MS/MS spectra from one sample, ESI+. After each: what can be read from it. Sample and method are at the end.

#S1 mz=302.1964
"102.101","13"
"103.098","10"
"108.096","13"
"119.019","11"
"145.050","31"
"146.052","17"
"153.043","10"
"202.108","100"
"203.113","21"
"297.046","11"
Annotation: Ion formula probably C15H28NO5+. This scan alone may not settle the call. (p = 0.78). Eluted at 39 s.
Structure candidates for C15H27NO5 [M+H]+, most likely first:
  CCON1C(C)(C)CC(OC(=O)CCC(=O)O)CC1(C)C, p=15%
  CC1(C)CC(OC(=O)CCC(=O)O)CC(C)(C)N1CCO, p=11%
  CC(O)N1C(C)(C)CC(OC(=O)CCC(=O)O)CC1(C)C, p=5%
  not listed, p=69%
Peaks:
  145.050 = C6H9O4+
  202.108 = C9H16NO4+

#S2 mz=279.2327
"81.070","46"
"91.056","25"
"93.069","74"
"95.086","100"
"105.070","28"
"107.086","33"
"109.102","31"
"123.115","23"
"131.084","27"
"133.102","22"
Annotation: Probably FA 18:3, C18H30O2, as [M+H]+. (p = 0.77). Eluted at 404 s.
Peaks:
  81.070 = C6H9+
  91.056 = C7H7+
  93.069 = C7H9+
  95.086 = C7H11+
  105.070 = C8H9+
  107.086 = C8H11+
  109.102 = C8H13+
  133.102 = C10H13+

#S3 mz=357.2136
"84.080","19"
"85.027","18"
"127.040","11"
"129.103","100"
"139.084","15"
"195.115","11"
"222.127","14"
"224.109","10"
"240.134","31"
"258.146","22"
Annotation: Ion formula probably C16H29N4O5+. This scan alone may not settle the call. (p = 0.78). Eluted at 47 s.
Peaks:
  84.080 = C5H10N+
  127.040 = C6H7O3+
  129.103 = C6H13N2O+
  195.115 = C10H15N2O2+
  224.109 = C15H14NO+
  240.134 = C11H18N3O3+
  258.146 = C11H20N3O4+

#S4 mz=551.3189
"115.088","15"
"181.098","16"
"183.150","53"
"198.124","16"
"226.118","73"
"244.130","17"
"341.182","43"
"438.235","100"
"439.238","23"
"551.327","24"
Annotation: Likely formula C26H42N6O7 ([M+H]+, ion C26H43N6O7+). Class: Polypeptides. This scan alone may not settle the call. (p = 0.92). Eluted at 149 s.
Structure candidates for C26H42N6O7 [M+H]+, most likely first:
  CCC(C)C(N)C(=O)N1CCCC1C(=O)N1CCCC1C(=O)NC(CCC(N)=O)C(=O)N1CCCC1C(=O)O (in silico), p=7%
  CC(C)CC(N)C(=O)N1CCCC1C(=O)N1CCCC1C(=O)NC(CCC(N)=O)C(=O)N1CCCC1C(=O)O (in silico), p=3%
  not listed, p=90%
Peaks:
  115.088 = C5H11N2O+
  181.098 = C9H13N2O2+
  183.150 = C10H19N2O+
  198.124 = C9H16N3O2+
  244.130 = C10H18N3O4+

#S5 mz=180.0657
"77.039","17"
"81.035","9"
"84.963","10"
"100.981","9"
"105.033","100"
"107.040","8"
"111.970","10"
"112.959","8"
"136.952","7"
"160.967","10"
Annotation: The ion is C9H10NO3+. Class: Benzene and substituted derivatives. This scan alone may not settle the call. (p = 0.98). Eluted at 114 s.
Peaks:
  77.039 = C6H5+
  81.035 = C5H5O+
  105.033 = C7H5O+

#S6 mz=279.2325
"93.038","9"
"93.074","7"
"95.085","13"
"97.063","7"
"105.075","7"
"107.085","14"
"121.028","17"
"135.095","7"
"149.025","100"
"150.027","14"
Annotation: Ion formula probably C18H31O2+. This scan alone may not settle the call. Much of the strong signal is not assigned to this ion. Eluted at 436 s.

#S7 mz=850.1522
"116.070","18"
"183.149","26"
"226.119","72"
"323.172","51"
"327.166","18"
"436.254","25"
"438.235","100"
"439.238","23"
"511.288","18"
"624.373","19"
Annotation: By mass alone: 116.070 C5H10NO2+. No confident formula. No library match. Eluted at 254 s.

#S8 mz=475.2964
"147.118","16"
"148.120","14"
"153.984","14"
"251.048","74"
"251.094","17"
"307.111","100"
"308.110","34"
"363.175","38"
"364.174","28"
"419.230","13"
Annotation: The ion is C28H44O4P+. This scan alone may not settle the call. Eluted at 505 s.

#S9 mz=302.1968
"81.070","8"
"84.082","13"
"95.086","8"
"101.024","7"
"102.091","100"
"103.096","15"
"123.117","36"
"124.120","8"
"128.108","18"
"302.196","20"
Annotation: [M+H]+ of C15H27NO5; best candidate, uncertain: CC1(C)CC(OC(=O)CCC(=O)O)CC(C)(C)N1CCO. (p = 0.63). Eluted at 59 s.
Structure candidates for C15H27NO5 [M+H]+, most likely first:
  CC1(C)CC(OC(=O)CCC(=O)O)CC(C)(C)N1CCO, p=63%
  CC1(C)CC(O)CC(C)(C)N1CCOC(=O)CCC(=O)O, p=5%
  CCON1C(C)(C)CC(OC(=O)CCC(=O)O)CC1(C)C, p=4%
  CC(O)N1C(C)(C)CC(OC(=O)CCC(=O)O)CC1(C)C, p=3%
  not listed, p=25%
Peaks:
  81.070 = C6H9+
  84.082 = C5H10N+
  95.086 = C7H11+
  101.024 = C4H5O3+
  102.091 = C5H12NO+
  123.117 = C9H15+
  128.108 = C7H14NO+
  302.196 = precursor

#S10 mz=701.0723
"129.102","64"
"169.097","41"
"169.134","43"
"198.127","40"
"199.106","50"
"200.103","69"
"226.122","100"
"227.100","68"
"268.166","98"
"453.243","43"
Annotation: No confident formula. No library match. Eluted at 227 s.

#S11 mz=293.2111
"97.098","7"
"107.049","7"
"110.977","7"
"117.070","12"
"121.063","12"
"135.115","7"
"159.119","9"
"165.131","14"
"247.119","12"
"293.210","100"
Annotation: The ion is C18H29O3+. This scan alone may not settle the call. Eluted at 376 s.

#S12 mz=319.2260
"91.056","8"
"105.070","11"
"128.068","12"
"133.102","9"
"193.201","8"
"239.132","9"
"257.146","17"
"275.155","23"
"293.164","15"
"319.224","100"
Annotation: Ion formula probably C18H32NaO3+. This ion alone may not settle the call. Eluted at 429 s.

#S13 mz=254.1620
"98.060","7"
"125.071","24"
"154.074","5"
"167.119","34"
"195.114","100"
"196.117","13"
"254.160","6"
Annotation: Tentatively Verpacamide A, NC(N)=NCCCC1NC(=O)C2CCCN2C1=O or a related isomer (C11H19N5O2, [M+H]+). Class: Carboxylic acids and derivatives. (p = 0.66). Eluted at 29 s.
Structure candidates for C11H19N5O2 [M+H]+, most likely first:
  Verpacamide A, NC(N)=NCCCC1NC(=O)C2CCCN2C1=O, p=66%
  not listed, p=34%
Peaks:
  98.060 = C5H8NO+
  125.071 = C6H9N2O+
  167.119 = C9H15N2O+
  195.114 = C10H15N2O2+
  254.160 = precursor

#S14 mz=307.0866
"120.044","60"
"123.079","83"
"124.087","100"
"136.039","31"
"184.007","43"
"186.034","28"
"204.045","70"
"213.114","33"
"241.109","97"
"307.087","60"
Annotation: [M+H]+ of C13H14N4O3S, probably Cc1cc(C)nc(NS(=O)(=O)c2ccc(NC=O)cc2)n1. Class: Benzene and substituted derivatives. (p = 0.71). Eluted at 173 s.
Structure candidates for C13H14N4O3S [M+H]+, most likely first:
  Cc1cc(C)nc(NS(=O)(=O)c2ccc(NC=O)cc2)n1, p=71%
  not listed, p=29%
Peaks:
  120.044 = C7H6NO+ from *c1ccc(NC=O)cc1
  124.087 = C6H10N3+ from *Nc1nc(C)cc(C)n1
  136.039 = C7H6NO2+
  184.007 = C7H6NO3S+ from *S(=O)(=O)c1ccc(NC=O)cc1
  186.034 = C6H8N3O2S+ from *S(=O)(=O)Nc1nc(C)cc(C)n1
  204.045 = C6H10N3O3S+
  213.114 = C12H13N4+
  241.109 = C13H13N4O+
  307.087 = precursor

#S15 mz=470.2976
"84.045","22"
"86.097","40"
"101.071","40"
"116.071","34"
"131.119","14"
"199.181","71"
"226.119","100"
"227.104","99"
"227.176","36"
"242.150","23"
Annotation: Likely formula C22H39N5O6 ([M+H]+, ion C22H40N5O6+). (p = 0.88). Eluted at 178 s.
Peaks:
  84.045 = C4H6NO+
  86.097 = C5H12N+
  101.071 = C4H9N2O+
  116.071 = C5H10NO2+
  131.119 = C6H15N2O+
  199.181 = C11H23N2O+
  226.119 = C10H16N3O3+
  227.104 = C10H15N2O4+
  227.176 = C12H23N2O2+
  242.150 = C11H20N3O3+

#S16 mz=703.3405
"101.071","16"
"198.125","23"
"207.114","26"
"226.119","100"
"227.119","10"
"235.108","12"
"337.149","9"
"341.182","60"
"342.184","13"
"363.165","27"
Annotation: By mass alone: 101.071 C4H9N2O+. Tentative formulas, best first: C27H47N10O12+ 0.13. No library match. Eluted at 170 s.

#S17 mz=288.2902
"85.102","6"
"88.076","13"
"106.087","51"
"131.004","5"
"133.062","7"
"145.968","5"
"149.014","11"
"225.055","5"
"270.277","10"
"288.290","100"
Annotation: Ion formula probably C17H38NO2+. (p = 0.87). Eluted at 332 s.
Structure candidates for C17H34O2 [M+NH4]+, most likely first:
  Methyl hexadecanoate, CCCCCCCCCCCCCCCC(=O)OC, p=28%
  FA 17:0, CCCCCCCCCCCCCCCCC(=O)O, p=12%
  not listed, p=60%
Peaks:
  85.102 = C6H13+
  88.076 = C4H10NO+
  106.087 = C4H12NO2+
  270.277 = C17H36NO+
  288.290 = precursor

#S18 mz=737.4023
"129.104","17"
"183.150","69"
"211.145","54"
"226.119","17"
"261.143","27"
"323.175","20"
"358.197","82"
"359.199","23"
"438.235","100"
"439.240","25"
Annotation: By mass alone: 129.104 C6H13N2O+. No confident formula. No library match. Eluted at 206 s.

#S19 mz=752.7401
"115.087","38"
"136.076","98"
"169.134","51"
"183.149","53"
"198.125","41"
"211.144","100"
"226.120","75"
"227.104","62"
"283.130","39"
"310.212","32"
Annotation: By mass alone: 115.087 C5H11N2O+. No confident formula. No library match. Eluted at 218 s.

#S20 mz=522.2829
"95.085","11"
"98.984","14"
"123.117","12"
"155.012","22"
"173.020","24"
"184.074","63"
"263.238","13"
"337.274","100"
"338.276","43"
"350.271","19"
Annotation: Tentatively the lipid LPS 18:2 (C24H44NO9P, [M+H]+). (p = 0.69). Eluted at 379 s.
Peaks:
  95.085 = C7H11+
  98.984 = H4O4P+
  123.117 = C9H15+
  173.020 = C3H10O6P+
  263.238 = C18H31O+
  337.274 = C21H37O3+
  350.271 = C21H36NO3+

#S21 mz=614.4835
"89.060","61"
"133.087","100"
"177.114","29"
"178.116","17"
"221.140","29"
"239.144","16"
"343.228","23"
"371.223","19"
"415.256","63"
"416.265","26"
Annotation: Ion formula probably C31H68NO10+. (p = 0.61). Eluted at 457 s.
Structure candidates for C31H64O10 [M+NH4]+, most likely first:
  CCCCCCCCCCCCCOCCOCCOCCOCCOCCOCCOCCOCCOCCO, p=23%
  CC(C)CCCCCCCCCCOCCOCCOCCOCCOCCOCCOCCOCCOCCO, p=4%
  not listed, p=73%
Peaks:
  89.060 = C4H9O2+
  133.087 = C6H13O3+
  177.114 = C8H17O4+
  221.140 = C10H21O5+
  239.144 = C17H19O+
  415.256 = C18H39O10+

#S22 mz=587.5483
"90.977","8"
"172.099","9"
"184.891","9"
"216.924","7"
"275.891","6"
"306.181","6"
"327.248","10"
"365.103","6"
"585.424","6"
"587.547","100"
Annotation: The ion is C36H72N2NaO2+. This ion alone may not settle the call. Eluted at 617 s.

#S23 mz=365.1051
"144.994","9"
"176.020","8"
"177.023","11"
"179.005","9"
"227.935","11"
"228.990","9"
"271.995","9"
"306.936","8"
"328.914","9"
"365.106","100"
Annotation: Ion formula probably C12H22NaO11+. This scan alone may not settle the call. Eluted at 80 s.

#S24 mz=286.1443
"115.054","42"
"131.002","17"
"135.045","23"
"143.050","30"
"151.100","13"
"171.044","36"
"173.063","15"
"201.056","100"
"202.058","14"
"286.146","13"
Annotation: [M+H]+ of C17H19NO3; best candidate, uncertain: Piperine, O=C(C=CC=Cc1ccc2c(c1)OCO2)N1CCCCC1. Class: Benzodioxoles. (p = 0.58). Eluted at 344 s.
Structure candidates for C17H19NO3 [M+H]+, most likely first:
  Piperine, O=C(C=CC=Cc1ccc2c(c1)OCO2)N1CCCCC1, p=58%
  not listed, p=42%
Peaks:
  115.054 = C9H7+
  135.045 = C8H7O2+
  143.050 = C10H7O+
  171.044 = C11H7O2+
  201.056 = C12H9O3+
  286.146 = precursor

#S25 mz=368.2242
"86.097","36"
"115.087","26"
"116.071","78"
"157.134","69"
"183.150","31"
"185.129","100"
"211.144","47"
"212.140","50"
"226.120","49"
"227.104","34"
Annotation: By mass alone: 116.071 C5H10NO2+, 115.087 C5H11N2O+, 86.097 C5H12N+. Often a marker: 86.097 (leucine or isoleucine immonium); isomers are possible. No confident formula. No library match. Eluted at 198 s.

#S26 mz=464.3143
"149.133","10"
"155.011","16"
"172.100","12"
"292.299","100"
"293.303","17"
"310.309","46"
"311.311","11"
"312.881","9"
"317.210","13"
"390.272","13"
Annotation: Tentatively the lipid LPE O-18:2 (C23H46NO6P, [M+H]+). (p = 0.61). Eluted at 414 s.
Peaks:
  149.133 = C11H17+
  155.011 = C3H8O5P+
  292.299 = C20H38N+
  310.309 = C20H40NO+
  317.210 = C20H29O3+

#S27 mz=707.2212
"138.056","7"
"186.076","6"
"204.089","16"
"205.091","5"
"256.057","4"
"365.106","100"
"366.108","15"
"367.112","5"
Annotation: Ion formula probably C24H44NaO22+. (p = 0.80). Eluted at 47 s.

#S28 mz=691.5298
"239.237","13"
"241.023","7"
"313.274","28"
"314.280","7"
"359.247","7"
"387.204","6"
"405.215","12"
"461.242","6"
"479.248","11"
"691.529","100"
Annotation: Ion formula probably C38H76O8P+. Eluted at 487 s.

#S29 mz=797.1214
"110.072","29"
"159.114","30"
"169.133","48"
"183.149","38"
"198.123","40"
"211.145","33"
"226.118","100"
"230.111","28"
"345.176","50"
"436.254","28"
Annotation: No confident formula. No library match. Eluted at 266 s.

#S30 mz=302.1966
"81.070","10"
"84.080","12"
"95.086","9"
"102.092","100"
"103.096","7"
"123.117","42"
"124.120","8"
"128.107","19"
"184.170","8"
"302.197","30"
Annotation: [M+H]+ of C15H27NO5; best candidate, uncertain: CC1(C)CC(OC(=O)CCC(=O)O)CC(C)(C)N1CCO. (p = 0.62). Eluted at 58 s.
Structure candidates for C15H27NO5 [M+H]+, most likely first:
  CC1(C)CC(OC(=O)CCC(=O)O)CC(C)(C)N1CCO, p=62%
  CC1(C)CC(O)CC(C)(C)N1CCOC(=O)CCC(=O)O, p=5%
  CCON1C(C)(C)CC(OC(=O)CCC(=O)O)CC1(C)C, p=4%
  CC(O)N1C(C)(C)CC(OC(=O)CCC(=O)O)CC1(C)C, p=3%
  not listed, p=26%
Peaks:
  81.070 = C6H9+
  84.080 = C5H10N+
  95.086 = C7H11+
  102.092 = C5H12NO+
  123.117 = C9H15+
  128.107 = C7H14NO+
  184.170 = C11H22NO+
  302.197 = precursor

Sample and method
Species: Homo sapiens
Instrument: maXis
Study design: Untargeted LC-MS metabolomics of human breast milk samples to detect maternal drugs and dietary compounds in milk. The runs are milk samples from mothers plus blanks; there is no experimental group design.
Method: RPLC positive mode, maXis impact HD
Material: breast milk
Title: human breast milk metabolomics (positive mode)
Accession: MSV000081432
